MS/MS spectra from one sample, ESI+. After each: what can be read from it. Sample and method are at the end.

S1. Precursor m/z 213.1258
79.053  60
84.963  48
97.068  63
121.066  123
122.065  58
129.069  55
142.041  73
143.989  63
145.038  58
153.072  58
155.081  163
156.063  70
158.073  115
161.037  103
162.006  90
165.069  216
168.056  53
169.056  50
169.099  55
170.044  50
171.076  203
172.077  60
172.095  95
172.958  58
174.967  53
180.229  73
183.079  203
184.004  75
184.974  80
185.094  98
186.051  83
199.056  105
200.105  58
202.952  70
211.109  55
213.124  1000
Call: Tentative composition C15H17O+. Eluted at 6.0 min.

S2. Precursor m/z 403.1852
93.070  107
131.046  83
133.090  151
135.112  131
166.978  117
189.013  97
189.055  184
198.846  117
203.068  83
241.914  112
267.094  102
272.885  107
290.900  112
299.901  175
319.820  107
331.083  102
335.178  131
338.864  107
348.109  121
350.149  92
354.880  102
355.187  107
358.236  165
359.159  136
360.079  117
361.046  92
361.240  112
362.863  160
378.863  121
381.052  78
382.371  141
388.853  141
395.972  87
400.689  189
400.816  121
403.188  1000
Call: Tentative composition C24H28NaO4+. This ion alone may not settle the call. Some main peaks are unassigned, so the spectrum may be mixed. Eluted at 9.8 min.

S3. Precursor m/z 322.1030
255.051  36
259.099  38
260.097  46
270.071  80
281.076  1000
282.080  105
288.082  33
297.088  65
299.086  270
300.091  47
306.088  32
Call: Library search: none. Formula candidates: C17H15F3NO2+ 0.35. Eluted at 6.1 min.

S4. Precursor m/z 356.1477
119.049  107 <C8H7O+>
121.026  69 <C7H5O2+>
127.107  45
133.065  60 <C9H9O+>
134.059  1000 <C8H8NO+>
135.067  47
144.079  50 <C10H10N+>
146.072  106 <C10H10O+•>
152.071  215
161.095  220 <C11H13O+>
187.078  79
191.017  44
205.084  277 <C12H13O3+>
207.092  60
218.116  624 <C13H16NO2+>
219.120  86
257.082  106 <C18H11NO+•>
277.919  50
281.094  55
283.061  59
284.052  168 <C15H10NO5+>
293.061  49
304.291  49
313.141  173 <C19H21O4+>
316.084  59
321.955  55
323.914  54
330.922  57
331.048  81
332.254  62
343.740  50
345.119  50
346.279  60
349.060  151
354.133  263
356.147  735 <C20H22NO5+ (precursor)>
Call: Ion C20H22NO5+, likely [M+H]+ of C20H21NO5; structure open. (p = 0.89). Eluted at 7.1 min.

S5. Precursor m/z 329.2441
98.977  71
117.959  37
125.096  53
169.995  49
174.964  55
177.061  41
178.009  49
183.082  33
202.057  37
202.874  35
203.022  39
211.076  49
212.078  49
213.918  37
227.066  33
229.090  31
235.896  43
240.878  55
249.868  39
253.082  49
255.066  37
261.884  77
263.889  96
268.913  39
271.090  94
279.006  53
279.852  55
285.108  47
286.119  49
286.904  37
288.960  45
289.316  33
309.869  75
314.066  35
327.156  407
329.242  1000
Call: Composition C20H34NaO2+; not identified further. This ion alone may not settle the call. Eluted at 10.9 min.

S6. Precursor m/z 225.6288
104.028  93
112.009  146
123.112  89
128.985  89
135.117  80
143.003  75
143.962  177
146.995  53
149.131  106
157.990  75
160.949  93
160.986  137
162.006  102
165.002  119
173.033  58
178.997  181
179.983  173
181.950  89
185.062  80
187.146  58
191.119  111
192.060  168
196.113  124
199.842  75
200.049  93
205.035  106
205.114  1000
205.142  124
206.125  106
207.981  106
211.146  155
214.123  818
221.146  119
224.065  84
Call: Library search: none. No confident formula. Eluted at 9.7 min.

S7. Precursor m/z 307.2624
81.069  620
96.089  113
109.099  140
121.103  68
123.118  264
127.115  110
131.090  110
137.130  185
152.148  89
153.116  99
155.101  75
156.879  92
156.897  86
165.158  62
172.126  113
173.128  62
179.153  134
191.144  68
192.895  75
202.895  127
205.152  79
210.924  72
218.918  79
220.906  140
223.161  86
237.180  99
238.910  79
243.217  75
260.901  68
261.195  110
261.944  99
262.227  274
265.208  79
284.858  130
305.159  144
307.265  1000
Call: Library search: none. No confident formula. Fragments with one fitting formula: 81.069 C6H9+. Eluted at 10.9 min.

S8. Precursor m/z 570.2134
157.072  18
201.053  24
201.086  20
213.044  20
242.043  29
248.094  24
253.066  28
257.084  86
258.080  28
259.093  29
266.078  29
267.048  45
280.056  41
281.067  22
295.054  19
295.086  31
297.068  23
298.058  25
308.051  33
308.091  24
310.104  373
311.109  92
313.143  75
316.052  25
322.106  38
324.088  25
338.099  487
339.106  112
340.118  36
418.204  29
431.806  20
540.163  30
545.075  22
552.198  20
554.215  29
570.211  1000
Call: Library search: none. Formula candidates: C30H36NO8S+ 0.09. Eluted at 7.0 min.

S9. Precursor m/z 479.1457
165.066  61
169.054  57
175.039  93 <C10H7O3+>
239.004  47
251.065  1000 <C14H12NaO3+>
252.072  362
255.072  77
267.076  69 <C18H12NaO+>
268.981  77
269.075  366 <C14H14NaO4+>
270.079  142
286.929  73
289.863  67
304.120  47
310.106  47
323.072  57
323.110  57
329.122  51
344.190  63
357.869  49
363.950  59
368.332  73
390.902  53
395.311  57
400.841  79
402.841  65
409.032  47
424.828  65
436.978  47
442.264  51
443.296  65
446.858  57
450.882  61
456.686  53
457.255  51
461.284  59
Call: Composition C28H24NaO6+; not identified further. This scan alone may not settle the call. (p = 0.93). Eluted at 6.0 min.

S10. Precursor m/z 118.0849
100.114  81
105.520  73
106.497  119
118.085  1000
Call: Tentative composition C5H12NO2+. This scan alone may not settle the call. Eluted at 7.1 min.

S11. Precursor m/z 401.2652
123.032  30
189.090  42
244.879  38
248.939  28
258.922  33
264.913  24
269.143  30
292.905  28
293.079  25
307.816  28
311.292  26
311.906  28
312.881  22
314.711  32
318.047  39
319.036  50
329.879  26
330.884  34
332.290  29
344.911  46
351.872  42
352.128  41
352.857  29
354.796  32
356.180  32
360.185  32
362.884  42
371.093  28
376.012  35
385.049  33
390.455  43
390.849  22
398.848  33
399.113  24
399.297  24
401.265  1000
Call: Tentative composition C23H38NaO4+. This ion alone may not settle the call. Eluted at 9.5 min.

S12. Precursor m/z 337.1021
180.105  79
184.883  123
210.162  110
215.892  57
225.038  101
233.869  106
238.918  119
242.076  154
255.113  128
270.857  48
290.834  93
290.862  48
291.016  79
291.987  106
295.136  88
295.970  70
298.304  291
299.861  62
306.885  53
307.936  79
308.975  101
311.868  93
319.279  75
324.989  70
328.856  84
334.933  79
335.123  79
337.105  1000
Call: Tentative composition C18H18NaO5+. This scan alone may not settle the call. Some main peaks are unassigned, so the spectrum may be mixed. Eluted at 11.1 min.

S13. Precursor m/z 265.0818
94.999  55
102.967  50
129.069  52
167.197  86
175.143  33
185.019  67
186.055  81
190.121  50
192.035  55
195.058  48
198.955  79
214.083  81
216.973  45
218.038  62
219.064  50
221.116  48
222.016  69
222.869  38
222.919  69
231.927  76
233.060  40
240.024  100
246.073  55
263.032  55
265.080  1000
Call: Composition C15H14NaO3+; not identified further. This ion alone may not settle the call. Eluted at 6.0 min.

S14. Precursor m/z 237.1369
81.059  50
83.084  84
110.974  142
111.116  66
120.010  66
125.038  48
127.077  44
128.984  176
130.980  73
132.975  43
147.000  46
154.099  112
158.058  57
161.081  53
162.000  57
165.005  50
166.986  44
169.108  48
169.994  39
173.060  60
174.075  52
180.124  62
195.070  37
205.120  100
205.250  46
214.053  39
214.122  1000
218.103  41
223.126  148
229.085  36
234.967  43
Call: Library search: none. No confident formula. Fragments with one fitting formula: 111.116 C8H15+, 83.084 C6H11+. Eluted at 8.6 min.

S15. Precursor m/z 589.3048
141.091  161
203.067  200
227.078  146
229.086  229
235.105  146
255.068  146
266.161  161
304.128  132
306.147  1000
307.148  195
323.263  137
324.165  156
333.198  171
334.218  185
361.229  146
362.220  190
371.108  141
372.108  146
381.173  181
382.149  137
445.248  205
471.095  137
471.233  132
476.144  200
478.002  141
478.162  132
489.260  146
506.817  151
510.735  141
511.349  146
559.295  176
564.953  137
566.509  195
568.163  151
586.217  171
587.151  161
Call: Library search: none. No confident formula. Neutral losses: CH2O to 559.295. Fragments with one fitting formula: 141.091 C8H13O2+. Eluted at 5.9 min.

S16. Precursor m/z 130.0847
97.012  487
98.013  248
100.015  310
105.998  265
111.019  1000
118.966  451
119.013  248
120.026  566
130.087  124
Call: Tentative composition C6H12NO2+. This scan alone may not settle the call. Some main peaks are unassigned, so the spectrum may be mixed. Eluted at 11.9 min.

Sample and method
Species: Citrus sinensis
Acquired on: maXis 4G
Preparation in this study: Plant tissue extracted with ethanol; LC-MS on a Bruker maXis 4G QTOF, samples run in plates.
Sample: genotype: rootstock: Sour Orange; strain: Parson Brown; material: Roots; health: Sick; hlb disease rating: 3
Project: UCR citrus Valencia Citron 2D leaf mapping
